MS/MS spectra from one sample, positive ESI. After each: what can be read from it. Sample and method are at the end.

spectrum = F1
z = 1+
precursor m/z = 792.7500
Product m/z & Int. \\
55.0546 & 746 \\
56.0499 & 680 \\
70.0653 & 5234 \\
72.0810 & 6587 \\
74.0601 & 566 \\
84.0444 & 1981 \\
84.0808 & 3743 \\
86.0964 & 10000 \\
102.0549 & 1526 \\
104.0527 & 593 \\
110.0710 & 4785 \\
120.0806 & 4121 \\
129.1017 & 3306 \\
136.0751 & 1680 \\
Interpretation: Low-mass fragments fit 136.0751 C8H10NO+, 129.1017 C6H13N2O+, 120.0806 C8H10N+, 110.0710 C5H8N3+, 102.0549 C4H8NO2+, 86.0964 C5H12N+, 84.0808 C5H10N+, 84.0444 C4H6NO+, 74.0601 C3H8NO+, 72.0810 C4H10N+, 70.0653 C4H8N+, 56.0499 C3H6N+, 55.0546 C4H7+. Possible markers: 136.0751 (tyrosine immonium), 120.0806 (phenylalanine immonium), 110.0710 (histidine immonium). RT 11.9 min.

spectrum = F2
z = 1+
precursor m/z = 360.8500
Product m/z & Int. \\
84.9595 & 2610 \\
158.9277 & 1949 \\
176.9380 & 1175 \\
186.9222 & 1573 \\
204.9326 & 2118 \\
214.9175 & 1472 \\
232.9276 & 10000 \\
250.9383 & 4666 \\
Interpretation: Reads as inorganic or metal-containing ion. Estimated probability 0.80. RT 12.0 min.

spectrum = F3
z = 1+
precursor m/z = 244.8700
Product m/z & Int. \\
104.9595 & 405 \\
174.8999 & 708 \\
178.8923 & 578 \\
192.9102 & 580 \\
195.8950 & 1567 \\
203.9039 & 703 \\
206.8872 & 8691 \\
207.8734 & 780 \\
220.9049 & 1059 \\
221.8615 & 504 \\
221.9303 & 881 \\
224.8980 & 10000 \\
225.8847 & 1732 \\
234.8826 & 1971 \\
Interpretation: Reads as inorganic or metal-containing ion. Estimated probability 0.80. RT 12.2 min.

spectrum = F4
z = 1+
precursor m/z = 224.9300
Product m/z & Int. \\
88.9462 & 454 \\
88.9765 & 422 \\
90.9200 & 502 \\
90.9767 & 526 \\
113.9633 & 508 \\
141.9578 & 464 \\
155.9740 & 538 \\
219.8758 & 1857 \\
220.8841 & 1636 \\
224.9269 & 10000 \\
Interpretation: Reads as inorganic or metal-containing ion. Estimated probability 0.80. RT 12.3 min.

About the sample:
Species: Mus musculus
Acquired on: Q Exactive
Preparation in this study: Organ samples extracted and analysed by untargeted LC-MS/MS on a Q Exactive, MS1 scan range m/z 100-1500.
This injection: sex: female
Project: ABX 3D Mouse Plates 22-28
Tags: 3DMouse
